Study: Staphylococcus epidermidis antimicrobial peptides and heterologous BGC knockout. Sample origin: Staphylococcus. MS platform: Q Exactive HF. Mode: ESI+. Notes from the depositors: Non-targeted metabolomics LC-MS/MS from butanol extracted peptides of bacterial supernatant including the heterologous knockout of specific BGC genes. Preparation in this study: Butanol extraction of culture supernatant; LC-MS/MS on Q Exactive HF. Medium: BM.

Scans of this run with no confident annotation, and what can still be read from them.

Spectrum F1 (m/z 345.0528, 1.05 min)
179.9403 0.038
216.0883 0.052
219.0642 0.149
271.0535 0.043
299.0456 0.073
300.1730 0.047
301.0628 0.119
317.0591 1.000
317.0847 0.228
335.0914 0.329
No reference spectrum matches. No confident formula. Mass differences fit CO to 317.0591, CO2 to 301.0628.

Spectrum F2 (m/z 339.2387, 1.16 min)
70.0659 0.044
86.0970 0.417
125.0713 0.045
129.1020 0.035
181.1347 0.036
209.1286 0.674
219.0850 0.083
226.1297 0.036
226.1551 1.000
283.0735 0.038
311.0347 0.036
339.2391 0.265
Ion C17H31N4O3+, likely [M+H]+ of C17H30N4O3; structure open.
Peak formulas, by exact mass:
70.0659 C4H8N+
86.0970 C5H12N+
125.0713 C6H9N2O+
209.1286 C11H17N2O2+
226.1551 C11H20N3O2+
339.2391 C17H31N4O3+ precursor

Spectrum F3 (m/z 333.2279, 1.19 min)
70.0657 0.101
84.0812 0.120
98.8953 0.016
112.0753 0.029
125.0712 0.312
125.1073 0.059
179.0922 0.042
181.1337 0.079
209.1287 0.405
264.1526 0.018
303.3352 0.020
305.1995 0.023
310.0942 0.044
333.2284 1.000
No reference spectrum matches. Tentative formulas, best first: C18H29N4O2+ 0.14. Fragments with one fitting formula: 125.1073 C7H13N2+, 125.0712 C6H9N2O+, 84.0812 C5H10N+, 70.0657 C4H8N+. Possible markers: 84.0812 (lysine or pipecolate immonium), 70.0657 (proline immonium).

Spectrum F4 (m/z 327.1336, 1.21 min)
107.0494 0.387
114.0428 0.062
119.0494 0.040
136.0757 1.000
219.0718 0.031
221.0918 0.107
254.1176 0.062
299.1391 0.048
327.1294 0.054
Likely O=C1NC(Cc2ccc(O)cc2)C(=O)NC1Cc1ccc(O)cc1 or a close isomer (C18H18N2O4, [M+H]+).
Peak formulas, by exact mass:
107.0494 C7H7O+
136.0757 C8H10NO+
221.0918 C11H13N2O3+
254.1176 C16H16NO2+ loss of C2H3NO2
299.1391 C17H19N2O3+ loss of CO
Possible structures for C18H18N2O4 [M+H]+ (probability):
O=C1NC(Cc2ccc(O)cc2)C(=O)NC1Cc1ccc(O)cc1 (0.78)
not listed (0.22)

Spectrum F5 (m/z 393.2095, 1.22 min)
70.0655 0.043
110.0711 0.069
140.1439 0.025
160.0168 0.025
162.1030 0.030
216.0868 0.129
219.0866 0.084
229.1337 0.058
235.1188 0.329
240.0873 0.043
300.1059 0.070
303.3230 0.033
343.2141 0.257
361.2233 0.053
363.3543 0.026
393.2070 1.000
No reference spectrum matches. No confident formula. Fragments with one fitting formula: 162.1030 C9H12N3+, 140.1439 C9H18N+, 110.0711 C5H8N3+, 70.0655 C4H8N+. Possible markers: 110.0711 (histidine immonium).

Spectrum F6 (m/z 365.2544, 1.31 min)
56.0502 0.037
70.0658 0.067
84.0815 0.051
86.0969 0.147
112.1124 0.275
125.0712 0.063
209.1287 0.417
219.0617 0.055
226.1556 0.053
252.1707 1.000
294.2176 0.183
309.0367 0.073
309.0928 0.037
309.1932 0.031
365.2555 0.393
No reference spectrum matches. Tentative formulas, best first: C19H33N4O3+ 0.65. If right, neutral C19H32N4O3, [M+H]+. Assuming C19H33N4O3+: assigned ions: 294.2176 C16H28N3O2+, 252.1707 C13H22N3O2+, 226.1556 C11H20N3O2+, 209.1287 C11H17N2O2+, 125.0712 C6H9N2O+, 112.1124 C7H14N+, 86.0969 C5H12N+, 84.0815 C5H10N+, 70.0658 C4H8N+.

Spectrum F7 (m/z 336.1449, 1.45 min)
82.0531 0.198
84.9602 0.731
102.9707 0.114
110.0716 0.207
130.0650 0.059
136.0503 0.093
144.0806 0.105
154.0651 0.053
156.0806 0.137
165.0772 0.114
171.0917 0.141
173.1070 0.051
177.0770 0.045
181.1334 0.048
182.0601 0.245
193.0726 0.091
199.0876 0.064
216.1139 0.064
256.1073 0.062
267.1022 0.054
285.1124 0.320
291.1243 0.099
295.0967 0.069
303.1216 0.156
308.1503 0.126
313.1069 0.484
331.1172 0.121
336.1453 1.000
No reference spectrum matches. No confident formula. Mass differences fit CO to 308.1503, CH3NO to 291.1243. Fragments with one fitting formula: 171.0917 C11H11N2+, 165.0772 C7H9N4O+, 130.0650 C9H8N+, 110.0716 C5H8N3+. Possible markers: 110.0716 (histidine immonium).

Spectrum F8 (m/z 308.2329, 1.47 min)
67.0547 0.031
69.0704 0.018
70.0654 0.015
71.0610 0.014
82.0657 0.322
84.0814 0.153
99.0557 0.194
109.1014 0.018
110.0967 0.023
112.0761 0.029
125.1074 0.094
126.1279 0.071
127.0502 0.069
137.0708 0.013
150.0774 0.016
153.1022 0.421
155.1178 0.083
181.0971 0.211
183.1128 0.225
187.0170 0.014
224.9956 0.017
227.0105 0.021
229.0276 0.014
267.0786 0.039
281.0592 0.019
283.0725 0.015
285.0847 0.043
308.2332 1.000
Best ion formula, uncertain: C17H30N3O2+.
Peak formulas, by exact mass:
67.0547 C5H7+
69.0704 C5H9+
82.0657 C5H8N+
84.0814 C5H10N+
99.0557 C4H7N2O+
109.1014 C8H13+
110.0967 C7H12N+
112.0761 C6H10NO+
125.1074 C7H13N2+
126.1279 C8H16N+
127.0502 C5H7N2O2+
153.1022 C8H13N2O+
155.1178 C8H15N2O+
181.0971 C9H13N2O2+
183.1128 C9H15N2O2+
308.2332 C17H30N3O2+ precursor
Possible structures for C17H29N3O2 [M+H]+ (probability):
CN1CC2C(CCCN2C(=O)NC2CC(C(C)(C)C)C2)C1=O (0.15)
CC(C)C1CCCN(C(=O)C(=O)N2CC3CCCC(C2)N3)C1 (0.04)
not listed (0.81)

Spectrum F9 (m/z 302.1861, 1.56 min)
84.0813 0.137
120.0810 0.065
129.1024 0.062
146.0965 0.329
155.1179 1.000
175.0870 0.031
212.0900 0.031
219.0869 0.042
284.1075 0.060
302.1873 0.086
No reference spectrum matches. Tentative formulas, best first: C17H24N3O2+ 0.69. If right, neutral C17H23N3O2, [M+H]+. Assuming C17H24N3O2+: peaks explained: 155.1179 C8H15N2O+, 146.0965 C10H12N+, 129.1024 C6H13N2O+, 120.0810 C8H10N+, 84.0813 C5H10N+.

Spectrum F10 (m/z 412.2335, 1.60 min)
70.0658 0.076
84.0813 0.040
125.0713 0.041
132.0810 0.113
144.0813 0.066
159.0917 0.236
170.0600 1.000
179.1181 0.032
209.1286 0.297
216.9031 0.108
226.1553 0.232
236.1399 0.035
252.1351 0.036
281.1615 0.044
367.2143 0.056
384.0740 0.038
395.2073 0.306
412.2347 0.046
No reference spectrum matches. Tentative formulas, best first: C18H36N3NaO4P+ 0.08. Mass differences fit NH3 to 395.2073. Fragments with one fitting formula: 159.0917 C10H11N2+, 144.0813 C10H10N+, 132.0810 C9H10N+. Possible markers: 159.0917 (tryptophan immonium).

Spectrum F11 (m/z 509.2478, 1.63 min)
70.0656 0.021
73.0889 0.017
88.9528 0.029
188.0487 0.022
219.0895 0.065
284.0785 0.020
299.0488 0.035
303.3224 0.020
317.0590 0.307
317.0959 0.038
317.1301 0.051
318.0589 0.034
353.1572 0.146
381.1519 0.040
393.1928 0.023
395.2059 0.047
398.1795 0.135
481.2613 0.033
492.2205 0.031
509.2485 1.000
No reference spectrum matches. Tentative formulas, best first: C29H37N2O4S+ 0.10. Fragments with one fitting formula: 70.0656 C4H8N+.

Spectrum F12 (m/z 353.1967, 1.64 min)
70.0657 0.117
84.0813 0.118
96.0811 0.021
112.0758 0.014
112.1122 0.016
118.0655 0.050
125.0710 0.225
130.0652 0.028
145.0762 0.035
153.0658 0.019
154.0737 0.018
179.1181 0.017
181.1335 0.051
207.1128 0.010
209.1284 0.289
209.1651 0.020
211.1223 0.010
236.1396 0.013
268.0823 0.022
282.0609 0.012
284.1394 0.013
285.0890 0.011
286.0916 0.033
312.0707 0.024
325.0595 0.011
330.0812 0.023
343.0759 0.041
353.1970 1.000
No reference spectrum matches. Tentative formulas, best first: C20H25N4O2+ 0.37. Fragments with one fitting formula: 153.0658 C7H9N2O2+, 145.0762 C9H9N2+, 130.0652 C9H8N+, 125.0710 C6H9N2O+, 118.0655 C8H8N+, 112.1122 C7H14N+, 96.0811 C6H10N+, 84.0813 C5H10N+, 70.0657 C4H8N+. Possible markers: 84.0813 (lysine or pipecolate immonium), 70.0657 (proline immonium).

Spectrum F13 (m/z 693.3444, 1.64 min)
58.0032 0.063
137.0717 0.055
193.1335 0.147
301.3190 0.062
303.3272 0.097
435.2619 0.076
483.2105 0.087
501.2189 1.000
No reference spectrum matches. Tentative formulas, best first: C31H53N2O15+ 0.11. Fragments with one fitting formula: 137.0717 C7H9N2O+.

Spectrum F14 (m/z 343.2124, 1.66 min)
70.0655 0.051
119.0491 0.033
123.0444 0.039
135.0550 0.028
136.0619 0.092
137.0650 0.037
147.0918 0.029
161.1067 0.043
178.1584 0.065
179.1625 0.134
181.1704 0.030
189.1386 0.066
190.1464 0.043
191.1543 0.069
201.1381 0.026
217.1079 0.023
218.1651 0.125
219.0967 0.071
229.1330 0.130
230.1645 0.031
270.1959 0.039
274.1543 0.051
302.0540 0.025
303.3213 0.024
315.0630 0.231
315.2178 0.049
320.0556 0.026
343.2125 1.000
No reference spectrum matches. No confident formula. Mass differences fit CO to 315.2178. Fragments with one fitting formula: 147.0918 C9H11N2+, 136.0619 C5H6N5+, 123.0444 C7H7O2+, 119.0491 C8H7O+, 70.0655 C4H8N+. Possible markers: 136.0619 (protonated adenine), 70.0655 (proline immonium).

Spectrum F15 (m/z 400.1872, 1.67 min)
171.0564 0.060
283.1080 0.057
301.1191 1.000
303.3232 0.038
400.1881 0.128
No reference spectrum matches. Tentative formulas, best first: C21H26N3O5+ 0.09.
